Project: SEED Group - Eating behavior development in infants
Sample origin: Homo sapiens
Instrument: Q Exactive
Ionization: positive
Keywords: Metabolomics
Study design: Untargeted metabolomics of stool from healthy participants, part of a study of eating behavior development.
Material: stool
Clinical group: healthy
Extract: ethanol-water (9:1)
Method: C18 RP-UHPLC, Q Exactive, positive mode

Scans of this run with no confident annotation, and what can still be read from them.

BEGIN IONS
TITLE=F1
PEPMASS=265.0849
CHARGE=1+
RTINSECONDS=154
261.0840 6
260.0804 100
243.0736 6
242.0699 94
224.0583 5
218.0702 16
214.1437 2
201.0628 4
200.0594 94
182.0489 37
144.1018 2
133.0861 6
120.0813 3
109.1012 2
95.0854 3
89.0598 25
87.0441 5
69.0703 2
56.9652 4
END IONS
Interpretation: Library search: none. Formula: undetermined. Small ions: 89.0598 C4H9O2+.

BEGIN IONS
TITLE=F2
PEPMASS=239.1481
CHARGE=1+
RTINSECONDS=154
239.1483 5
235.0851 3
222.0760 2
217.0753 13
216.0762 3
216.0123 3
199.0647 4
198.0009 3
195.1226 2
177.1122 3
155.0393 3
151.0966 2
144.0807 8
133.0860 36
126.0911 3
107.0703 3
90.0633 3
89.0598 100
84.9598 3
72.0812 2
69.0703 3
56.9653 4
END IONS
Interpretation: Likely pentaethylene glycol, OCCOCCOCCOCCOCCO (C10H22O6, [M+H]+). Class: Organooxygen compounds.
Peak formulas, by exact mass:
  89.0598 C4H9O2+ (*CCOCCO)
  239.1483 C10H23O6+ (precursor)
Ranked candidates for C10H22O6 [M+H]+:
  pentaethylene glycol, OCCOCCOCCOCCOCCO: 0.83
  something else: 0.17

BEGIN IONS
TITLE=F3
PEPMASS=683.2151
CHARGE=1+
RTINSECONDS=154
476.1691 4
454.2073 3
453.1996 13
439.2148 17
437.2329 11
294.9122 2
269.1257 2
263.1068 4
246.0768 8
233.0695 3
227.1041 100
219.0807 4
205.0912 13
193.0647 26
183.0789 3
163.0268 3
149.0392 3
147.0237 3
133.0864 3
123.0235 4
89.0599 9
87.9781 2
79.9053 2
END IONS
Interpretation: Best ion formula, uncertain: C29H40NaO17+.
Peak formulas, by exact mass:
  89.0599 C4H9O2+
  193.0647 C14H9O+
  227.1041 C13H16NaO2+

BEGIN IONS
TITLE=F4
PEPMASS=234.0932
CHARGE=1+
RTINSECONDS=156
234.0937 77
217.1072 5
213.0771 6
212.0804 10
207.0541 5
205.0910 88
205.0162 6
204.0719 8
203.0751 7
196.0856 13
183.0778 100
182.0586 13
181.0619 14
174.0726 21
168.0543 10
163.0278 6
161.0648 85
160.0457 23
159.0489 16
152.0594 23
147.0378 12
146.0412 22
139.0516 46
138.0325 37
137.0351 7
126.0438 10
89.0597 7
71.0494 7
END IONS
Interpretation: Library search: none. Formula: undetermined. Precursor loses C2H4O2 to 174.0726. Small ions: 89.0597 C4H9O2+, 71.0494 C4H7O+.

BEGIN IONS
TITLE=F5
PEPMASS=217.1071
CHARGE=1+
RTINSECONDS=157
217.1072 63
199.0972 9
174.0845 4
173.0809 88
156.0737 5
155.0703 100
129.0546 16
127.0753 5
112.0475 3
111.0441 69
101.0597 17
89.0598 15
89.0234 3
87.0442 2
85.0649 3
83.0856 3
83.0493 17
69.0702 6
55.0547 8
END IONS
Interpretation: [M+H]+ of C10H16O5; best candidate, uncertain: Lactone G (AA-DEG), O=C1CCCCC(=O)OCCOCCO1.
Peak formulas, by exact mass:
  55.0547 C4H7+ loss of C6H10O5
  69.0702 C5H9+ loss of C5H8O5
  83.0493 C5H7O+ loss of C5H10O4
  89.0598 C4H9O2+ loss of C6H8O3
  101.0597 C5H9O2+ loss of C5H8O3
  111.0441 C6H7O2+ loss of C4H10O3
  127.0753 C7H11O2+ loss of C3H6O3
  129.0546 C6H9O3+ loss of C4H8O2
  155.0703 C8H11O3+ loss of C2H6O2
  173.0809 C8H13O4+ loss of C2H4O
  199.0972 C10H15O4+ loss of H2O
  217.1072 C10H17O5+ (precursor)
Ranked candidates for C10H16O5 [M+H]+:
  Lactone G (AA-DEG), O=C1CCCCC(=O)OCCOCCO1: 0.63
  something else: 0.37

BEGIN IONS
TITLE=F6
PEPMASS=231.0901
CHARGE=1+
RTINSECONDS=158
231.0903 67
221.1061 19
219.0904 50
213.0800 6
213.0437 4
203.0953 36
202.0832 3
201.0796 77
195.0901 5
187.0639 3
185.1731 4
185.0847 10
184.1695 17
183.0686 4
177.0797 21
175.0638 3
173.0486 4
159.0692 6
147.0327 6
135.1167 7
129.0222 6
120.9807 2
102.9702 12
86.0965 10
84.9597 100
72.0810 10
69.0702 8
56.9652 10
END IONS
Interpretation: Likely calcium adduct ion: CaC9H19O4+.

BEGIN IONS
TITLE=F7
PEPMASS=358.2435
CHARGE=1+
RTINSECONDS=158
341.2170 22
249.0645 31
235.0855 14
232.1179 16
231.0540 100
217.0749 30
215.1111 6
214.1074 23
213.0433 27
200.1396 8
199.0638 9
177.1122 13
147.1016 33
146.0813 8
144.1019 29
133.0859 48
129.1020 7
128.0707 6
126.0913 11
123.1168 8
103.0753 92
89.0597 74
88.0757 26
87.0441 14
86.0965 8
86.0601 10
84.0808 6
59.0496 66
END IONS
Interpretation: Best ion formula, uncertain: C15H36NO8+.
Peak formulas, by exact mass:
  59.0496 C3H7O+
  87.0441 C4H7O2+
  89.0597 C4H9O2+
  103.0753 C5H11O2+
  123.1168 C9H15+
  147.1016 C7H15O3+
  177.1122 C8H17O4+ loss of C7H19NO4
  341.2170 C15H33O8+ loss of NH3

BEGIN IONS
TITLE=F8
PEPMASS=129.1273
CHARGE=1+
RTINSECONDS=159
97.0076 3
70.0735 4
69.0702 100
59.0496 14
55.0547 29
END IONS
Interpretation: C8H17O+; most likely C8H16O as [M+H]+. No structure assigned.
Peak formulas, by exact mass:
  55.0547 C4H7+ loss of C4H10O
  59.0496 C3H7O+ loss of C5H10
  69.0702 C5H9+ loss of C3H8O

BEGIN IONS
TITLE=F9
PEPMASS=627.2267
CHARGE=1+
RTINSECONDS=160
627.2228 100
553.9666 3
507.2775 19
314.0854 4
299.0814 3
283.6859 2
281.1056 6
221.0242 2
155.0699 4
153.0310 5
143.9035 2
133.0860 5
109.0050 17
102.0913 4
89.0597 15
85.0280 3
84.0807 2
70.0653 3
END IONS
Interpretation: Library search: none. Formula: undetermined. Small ions: 89.0597 C4H9O2+, 85.0280 C4H5O2+, 84.0807 C5H10N+, 70.0653 C4H8N+.

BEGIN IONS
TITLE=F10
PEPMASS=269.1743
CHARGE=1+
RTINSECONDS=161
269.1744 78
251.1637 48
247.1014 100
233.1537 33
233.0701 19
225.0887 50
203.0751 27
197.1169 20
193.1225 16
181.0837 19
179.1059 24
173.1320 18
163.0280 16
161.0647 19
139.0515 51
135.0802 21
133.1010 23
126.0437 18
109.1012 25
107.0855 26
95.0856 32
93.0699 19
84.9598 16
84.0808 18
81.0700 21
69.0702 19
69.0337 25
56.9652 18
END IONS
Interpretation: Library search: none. Formula: undetermined. Precursor loses H2O to 251.1637, 2 H2O to 233.1537. Small ions: 109.1012 C8H13+, 107.0855 C8H11+, 95.0856 C7H11+, 93.0699 C7H9+, 84.0808 C5H10N+, 81.0700 C6H9+, 69.0702 C5H9+, 69.0337 C4H5O+.

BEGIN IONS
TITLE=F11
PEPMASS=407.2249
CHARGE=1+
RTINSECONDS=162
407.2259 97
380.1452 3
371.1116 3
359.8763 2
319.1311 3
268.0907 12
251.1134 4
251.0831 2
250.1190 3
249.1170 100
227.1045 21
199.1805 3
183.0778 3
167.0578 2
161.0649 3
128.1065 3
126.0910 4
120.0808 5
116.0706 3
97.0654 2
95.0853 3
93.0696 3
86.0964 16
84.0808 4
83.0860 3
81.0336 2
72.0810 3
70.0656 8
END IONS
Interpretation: Best ion formula, uncertain: C18H32N4NaO5+. This ion alone may not settle the call.
Peak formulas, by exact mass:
  70.0656 C4H8N+
  84.0808 C5H10N+
  86.0964 C5H12N+
  120.0808 C8H10N+
  227.1045 C13H16NaO2+ loss of C5H16N4O3
  249.1170 C6H18N4NaO5+ loss of C12H14
  268.0907 C9H15N3NaO5+ loss of C9H17N
  407.2259 C18H32N4NaO5+ (precursor)

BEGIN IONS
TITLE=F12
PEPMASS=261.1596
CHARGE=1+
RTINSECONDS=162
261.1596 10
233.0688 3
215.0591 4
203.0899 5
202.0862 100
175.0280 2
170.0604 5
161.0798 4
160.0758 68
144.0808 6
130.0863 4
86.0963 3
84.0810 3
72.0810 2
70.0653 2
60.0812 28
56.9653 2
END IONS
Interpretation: Likely COC(=O)C(Cc1c[nH]c2ccccc12)[N+](C)(C)C (C15H21N2O2, [M]+). Class: Carboxylic acids and derivatives.
Peak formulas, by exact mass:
  60.0812 C3H10N+ protonated trimethylamine
  130.0863 C6H12NO2+ loss of C9H9N
  144.0808 C10H10N+ loss of C5H11NO2
  160.0758 C10H10NO+ loss of C5H11NO
  202.0862 C12H12NO2+ (*C(Cc1c[nH]c2ccccc12)C(=O)OC)
  261.1596 C15H21N2O2+ (precursor)
Ranked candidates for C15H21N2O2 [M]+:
  COC(=O)C(Cc1c[nH]c2ccccc12)[N+](C)(C)C: 0.71
  something else: 0.29

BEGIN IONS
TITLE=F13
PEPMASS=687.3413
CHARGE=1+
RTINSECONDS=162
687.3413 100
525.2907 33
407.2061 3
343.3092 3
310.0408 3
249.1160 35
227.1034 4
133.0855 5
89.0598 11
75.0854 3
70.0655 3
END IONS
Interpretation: C28H56NaO17+; most likely C28H56O17 as [M+Na]+. No structure assigned. This scan alone may not settle the call.
Peak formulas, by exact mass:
  89.0598 C4H9O2+
  687.3413 C28H56NaO17+ (precursor)
Ranked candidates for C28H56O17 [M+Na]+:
  OCCOCCOCCOCCOCCOCCOCCOCCOCCOCCOCCOC1OC(CO)C(O)C(O)C1O (in silico): 0.13
  something else: 0.87

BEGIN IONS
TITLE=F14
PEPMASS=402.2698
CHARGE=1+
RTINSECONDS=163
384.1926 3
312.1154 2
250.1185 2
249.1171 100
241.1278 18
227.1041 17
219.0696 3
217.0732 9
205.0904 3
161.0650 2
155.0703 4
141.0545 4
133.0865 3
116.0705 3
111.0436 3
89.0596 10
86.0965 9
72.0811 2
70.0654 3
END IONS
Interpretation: The ion is C17H40NO9+. This scan alone may not settle the call.

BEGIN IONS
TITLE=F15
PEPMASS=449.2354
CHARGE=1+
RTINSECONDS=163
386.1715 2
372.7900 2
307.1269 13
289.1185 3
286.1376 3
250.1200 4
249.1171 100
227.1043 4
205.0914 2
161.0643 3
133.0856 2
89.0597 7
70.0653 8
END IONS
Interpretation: Best ion formula, uncertain: C19H38NaO10+. This ion alone may not settle the call.

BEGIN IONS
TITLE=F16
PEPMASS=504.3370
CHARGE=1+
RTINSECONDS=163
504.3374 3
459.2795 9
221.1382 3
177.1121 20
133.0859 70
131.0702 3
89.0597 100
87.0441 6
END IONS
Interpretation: [M+NH4]+ of C22H46O11; best candidate, uncertain: CCOCCOCCOCCOCCOCCOCCOCCOCCOCCOCCO. Class: Organooxygen compounds.
Peak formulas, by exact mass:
  87.0441 C4H7O2+
  89.0597 C4H9O2+
  177.1121 C8H17O4+
  459.2795 C20H43O11+ loss of C2H7N
  504.3374 C22H50NO11+ (precursor)
Ranked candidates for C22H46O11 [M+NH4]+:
  CCOCCOCCOCCOCCOCCOCCOCCOCCOCCOCCO: 0.64
  OCCOCCOCCOCCOCCCCOCCOCCOCCOCCOCCO: 0.03
  something else: 0.33

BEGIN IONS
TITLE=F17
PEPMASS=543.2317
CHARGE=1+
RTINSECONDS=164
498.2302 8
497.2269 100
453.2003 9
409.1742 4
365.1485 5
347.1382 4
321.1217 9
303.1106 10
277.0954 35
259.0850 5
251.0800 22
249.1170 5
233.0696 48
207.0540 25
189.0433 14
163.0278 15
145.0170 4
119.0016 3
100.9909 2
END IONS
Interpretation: Best ion formula, uncertain: C26H36N2NaO9+. This ion alone may not settle the call.
Peak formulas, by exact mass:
  189.0433 C11H6N2Na+
  207.0540 C11H8N2NaO+
  251.0800 C13H12N2NaO2+
  259.0850 C15H12N2NaO+
  277.0954 C15H14N2NaO2+
  303.1106 C17H16N2NaO2+
  321.1217 C17H18N2NaO3+
  365.1485 C19H22N2NaO4+ loss of C7H14O5
  497.2269 C25H34N2NaO7+ loss of CH2O2

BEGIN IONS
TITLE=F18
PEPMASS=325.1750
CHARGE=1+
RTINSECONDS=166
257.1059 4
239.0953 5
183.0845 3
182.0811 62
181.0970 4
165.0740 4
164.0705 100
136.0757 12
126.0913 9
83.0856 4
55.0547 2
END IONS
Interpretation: The ion is C16H25N2O5+. This scan alone may not settle the call.
Peak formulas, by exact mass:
  83.0856 C6H11+
  126.0913 C7H12NO+ loss of C9H13NO4
  136.0757 C8H10NO+ loss of C8H15NO4
  164.0705 C9H10NO2+ loss of C7H15NO3
  182.0811 C9H12NO3+ loss of C7H13NO2

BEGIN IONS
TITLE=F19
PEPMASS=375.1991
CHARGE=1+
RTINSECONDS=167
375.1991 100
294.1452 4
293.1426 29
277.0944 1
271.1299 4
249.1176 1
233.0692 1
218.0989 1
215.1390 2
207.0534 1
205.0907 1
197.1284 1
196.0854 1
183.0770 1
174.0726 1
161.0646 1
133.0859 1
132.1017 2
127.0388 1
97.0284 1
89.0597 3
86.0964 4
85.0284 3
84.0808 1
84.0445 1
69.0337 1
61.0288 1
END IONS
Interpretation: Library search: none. Formula: undetermined. Small ions: 89.0597 C4H9O2+, 86.0964 C5H12N+, 85.0284 C4H5O2+.
